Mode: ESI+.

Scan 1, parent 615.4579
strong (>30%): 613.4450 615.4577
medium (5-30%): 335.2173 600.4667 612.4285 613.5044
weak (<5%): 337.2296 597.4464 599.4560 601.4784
Tentative composition C36H64NaO6+. Eluted at 11.2 min.

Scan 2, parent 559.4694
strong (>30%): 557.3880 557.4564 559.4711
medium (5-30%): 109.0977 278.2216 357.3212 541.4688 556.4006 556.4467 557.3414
Tentative composition C36H63O4+. A better scan would help confirm this. Eluted at 11.2 min.

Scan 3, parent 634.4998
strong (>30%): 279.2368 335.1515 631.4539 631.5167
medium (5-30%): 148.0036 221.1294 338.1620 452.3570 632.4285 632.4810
Tentative composition C38H68NO6+. A better scan would help confirm this. Much of the strong signal is not assigned to this ion. Eluted at 11.3 min.

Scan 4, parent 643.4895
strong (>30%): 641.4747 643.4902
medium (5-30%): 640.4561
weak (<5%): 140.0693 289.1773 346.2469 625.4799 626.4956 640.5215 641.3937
Tentative composition C38H68NaO6+. Eluted at 11.3 min.

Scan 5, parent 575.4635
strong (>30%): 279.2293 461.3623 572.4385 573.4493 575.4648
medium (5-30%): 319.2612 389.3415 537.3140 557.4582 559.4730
Tentative composition C36H63O5+. A better scan would help confirm this. Eluted at 11.3 min.

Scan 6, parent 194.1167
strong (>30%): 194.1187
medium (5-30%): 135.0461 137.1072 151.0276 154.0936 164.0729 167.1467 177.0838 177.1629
Tentative composition C11H16NO2+. Eluted at 11.3 min.

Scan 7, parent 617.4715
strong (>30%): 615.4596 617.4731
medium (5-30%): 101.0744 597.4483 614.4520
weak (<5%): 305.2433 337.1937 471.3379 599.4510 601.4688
Tentative composition C36H66NaO6+. Eluted at 11.4 min.

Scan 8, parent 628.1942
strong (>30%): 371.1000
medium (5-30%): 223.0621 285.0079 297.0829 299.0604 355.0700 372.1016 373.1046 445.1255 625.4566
Reads as siloxane background ion. A better scan would help confirm this. Confidence 0.93. Eluted at 11.4 min.

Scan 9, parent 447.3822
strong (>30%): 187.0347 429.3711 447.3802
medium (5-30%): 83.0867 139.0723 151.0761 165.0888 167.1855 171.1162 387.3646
Tentative composition C29H51O3+. Eluted at 11.4 min.

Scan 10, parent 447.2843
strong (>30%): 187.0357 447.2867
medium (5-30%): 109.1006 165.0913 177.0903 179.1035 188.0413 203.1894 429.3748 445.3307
Tentative composition C25H39N2O5+. Confidence 0.56. Eluted at 11.4 min.
Assigned peaks: 109.1006: C8H13+; 165.0913: C10H13O2+; 177.0903: C11H13O2+; 179.1035: C6H15N2O4+; 187.0357: C6H7N2O5+; 447.2867: C25H39N2O5+ precursor

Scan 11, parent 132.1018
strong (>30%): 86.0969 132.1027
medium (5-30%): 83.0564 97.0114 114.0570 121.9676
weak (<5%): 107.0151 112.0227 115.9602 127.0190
Ion C6H14NO2+, likely [M+H]+ of C6H13NO2; structure open. Class: Carboxylic acids and derivatives. A better scan would help confirm this. Confidence 0.86. Eluted at 11.5 min.
Assigned peaks: 86.0969: C5H12N+ (loss of CH2O2); 132.1027: C6H14NO2+ precursor
Structure candidates for C6H13NO2 [M+H]+, most likely first: Isoleucine, CCC(C)C(N)C(=O)O (27%); Leucine, CC(C)CC(N)C(=O)O (4%); other (69%)

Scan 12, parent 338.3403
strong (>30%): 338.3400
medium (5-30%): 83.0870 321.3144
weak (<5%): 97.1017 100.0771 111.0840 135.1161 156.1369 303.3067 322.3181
Ion formula C22H44NO+; adduct and structure open. A better scan would help confirm this. Eluted at 11.5 min.

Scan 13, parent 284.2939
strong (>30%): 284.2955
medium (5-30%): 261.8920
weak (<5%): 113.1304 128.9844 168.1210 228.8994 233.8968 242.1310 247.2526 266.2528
Ion formula C18H38NO+; adduct and structure open. Eluted at 11.5 min.

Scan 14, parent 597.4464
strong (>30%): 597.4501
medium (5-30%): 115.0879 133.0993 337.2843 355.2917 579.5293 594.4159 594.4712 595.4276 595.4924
Tentative composition C38H61O5+. A better scan would help confirm this. Eluted at 11.5 min.

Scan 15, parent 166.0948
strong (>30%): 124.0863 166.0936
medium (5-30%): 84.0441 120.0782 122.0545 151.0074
By mass alone: 124.0863 C6H10N3+, 84.0441 C4H6NO+. Often a marker: 84.0441 (glutamate or glutamine fragment); isomers are possible. Formula: undetermined. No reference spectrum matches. Eluted at 11.6 min.

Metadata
Source: Mus musculus
Instrument: maXis
Preparation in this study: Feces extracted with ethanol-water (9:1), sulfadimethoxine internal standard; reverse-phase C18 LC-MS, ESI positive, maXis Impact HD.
Antibiotics: none
Health: NASH driven HCC, TGFbrko
Treatment: high-fat diet
Strain: FVB
Method: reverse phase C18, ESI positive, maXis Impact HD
Extract: ethanol-water (9:1)
Time: 5 months
Material: feces
Data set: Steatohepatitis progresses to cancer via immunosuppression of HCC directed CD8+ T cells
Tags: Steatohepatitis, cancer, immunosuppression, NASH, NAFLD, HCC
